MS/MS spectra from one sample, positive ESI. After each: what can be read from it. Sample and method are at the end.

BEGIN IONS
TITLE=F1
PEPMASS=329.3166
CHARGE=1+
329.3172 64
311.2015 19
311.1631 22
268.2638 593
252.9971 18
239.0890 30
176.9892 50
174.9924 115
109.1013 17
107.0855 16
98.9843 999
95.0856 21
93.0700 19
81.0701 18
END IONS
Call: Ion formula C19H41N2O2+; adduct and structure open. Some main peaks are unassigned, so the spectrum may be mixed. RT 9.6 min.

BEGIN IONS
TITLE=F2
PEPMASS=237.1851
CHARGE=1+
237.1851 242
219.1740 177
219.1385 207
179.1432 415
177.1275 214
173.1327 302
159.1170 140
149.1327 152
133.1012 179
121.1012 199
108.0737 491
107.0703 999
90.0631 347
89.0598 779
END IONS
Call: Ion C15H25O2+, likely [M+H]+ of C15H24O2; structure open. (p = 0.94). RT 9.6 min.
Peak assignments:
- 121.1012 = C9H13+
- 133.1012 = C10H13+
- 149.1327 = C11H17+ (C4H8O2 lost)
- 159.1170 = C12H15+ (C3H10O2 lost)
- 173.1327 = C13H17+ (C2H8O2 lost)
- 177.1275 = C12H17O+ (C3H8O lost)
- 179.1432 = C12H19O+ (C3H6O lost)
- 219.1740 = C15H23O+ (H2O lost)
- 237.1851 = C15H25O2+ precursor

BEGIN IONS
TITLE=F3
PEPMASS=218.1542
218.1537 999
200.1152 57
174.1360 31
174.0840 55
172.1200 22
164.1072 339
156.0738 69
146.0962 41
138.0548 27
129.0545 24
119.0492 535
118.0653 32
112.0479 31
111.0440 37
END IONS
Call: Ion C14H20NO+, likely [M+H]+ of C14H19NO; structure open. This scan alone may not settle the call. (p = 0.84). RT 9.6 min.
Peak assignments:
- 118.0653 = C8H8N+
- 119.0492 = C8H7O+ (C6H13N lost)
- 146.0962 = C10H12N+ (C4H8O lost)
- 164.1072 = C10H14NO+ (C4H6 lost)
- 218.1537 = C14H20NO+ precursor
Ranked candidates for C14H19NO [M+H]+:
- N-hex-5-enyl-4-methylbenzamide, C=CCCCCNC(=O)c1ccc(C)cc1 (0.30)
- N-but-3-en-2-yl-N-ethyl-4-methylbenzamide, C=CC(C)N(CC)C(=O)c1ccc(C)cc1 (0.03)
- something else (0.67)

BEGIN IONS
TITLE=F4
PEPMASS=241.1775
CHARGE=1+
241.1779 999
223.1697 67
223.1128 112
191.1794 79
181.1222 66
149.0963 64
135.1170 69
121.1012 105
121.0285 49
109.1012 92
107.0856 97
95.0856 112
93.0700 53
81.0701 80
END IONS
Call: Ion formula C12H26NaO3+; adduct and structure open. This ion alone may not settle the call. RT 9.6 min.

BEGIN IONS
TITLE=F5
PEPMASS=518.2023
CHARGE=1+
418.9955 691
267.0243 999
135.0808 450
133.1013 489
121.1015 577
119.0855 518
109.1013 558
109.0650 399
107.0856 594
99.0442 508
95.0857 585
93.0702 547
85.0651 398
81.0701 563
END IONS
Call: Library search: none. No confident formula. Small ions: 135.0808 C9H11O+, 133.1013 C10H13+, 121.1015 C9H13+, 119.0855 C9H11+, 109.1013 C8H13+, 109.0650 C7H9O+, 107.0856 C8H11+, 99.0442 C5H7O2+, 95.0857 C7H11+, 93.0702 C7H9+, 85.0651 C5H9O+, 81.0701 C6H9+. RT 9.6 min.

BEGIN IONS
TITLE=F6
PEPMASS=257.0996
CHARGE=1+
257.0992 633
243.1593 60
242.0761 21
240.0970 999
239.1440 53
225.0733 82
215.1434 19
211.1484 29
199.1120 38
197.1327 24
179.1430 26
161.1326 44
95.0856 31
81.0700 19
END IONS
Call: Ion C16H17OS+, likely [M+H]+ of C16H16OS; structure open. (p = 0.86). RT 9.7 min.
Peak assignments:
- 225.0733 = C15H13S+ (CH4O lost)
- 240.0970 = C16H16S+•
- 257.0992 = C16H17OS+ precursor
Ranked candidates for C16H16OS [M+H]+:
- 3-ethyl-8-methyl-6H-benzo[c]thiochromene 5-oxide, CCc1ccc2c(c1)S(=O)Cc1cc(C)ccc1-2 (0.04)
- 2,9,9-trimethylthioxanthene 10-oxide, Cc1ccc2c(c1)C(C)(C)c1ccccc1S2=O (0.03)
- CCc1ccc2c(c1)S(=O)c1cc(CC)ccc1-2 (in silico) (0.03)
- something else (0.90)

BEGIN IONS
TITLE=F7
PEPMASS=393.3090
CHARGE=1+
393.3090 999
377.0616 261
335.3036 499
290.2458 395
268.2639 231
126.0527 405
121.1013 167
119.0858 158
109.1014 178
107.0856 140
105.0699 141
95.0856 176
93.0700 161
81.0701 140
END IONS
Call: [M+Na]+ of C21H42N2O3; a weak lead is Myristamidopropyl betaine, CCCCCCCCCCCCCC(=O)NCCC[N+](C)(C)CC(=O)[O-] or something close to it. Class: Carboxylic acids and derivatives. (p = 0.63). RT 9.7 min.
Peak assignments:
- 81.0701 = C6H9+
- 93.0700 = C7H9+
- 95.0856 = C7H11+
- 105.0699 = C8H9+
- 107.0856 = C8H11+
- 109.1014 = C8H13+
- 119.0858 = C9H11+
- 121.1013 = C9H13+
- 126.0527 = C4H9NNaO2+
- 268.2639 = C17H34NO+
- 290.2458 = C17H33NNaO+
- 335.3036 = C19H40N2NaO+ (C2H2O2 lost)
- 393.3090 = C21H42N2NaO3+ precursor
Ranked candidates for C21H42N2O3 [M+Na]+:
- Myristamidopropyl betaine, CCCCCCCCCCCCCC(=O)NCCC[N+](C)(C)CC(=O)[O-] (0.63)
- something else (0.37)

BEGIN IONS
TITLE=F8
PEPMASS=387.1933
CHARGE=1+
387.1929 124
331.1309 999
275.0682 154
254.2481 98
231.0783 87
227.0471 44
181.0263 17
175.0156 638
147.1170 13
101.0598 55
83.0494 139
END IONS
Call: Best ion formula, uncertain: C21H27N2O5+. RT 9.7 min.

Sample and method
Source given for the study: environmental samples
Mass spectrometer: Q Exactive
Study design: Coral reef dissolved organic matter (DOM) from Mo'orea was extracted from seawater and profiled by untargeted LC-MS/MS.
Method: Q Exactive LC-MS/MS, PPL extract
Material: seawater DOM (PPL extract)
Setting: coral reef, Mo'orea
Title: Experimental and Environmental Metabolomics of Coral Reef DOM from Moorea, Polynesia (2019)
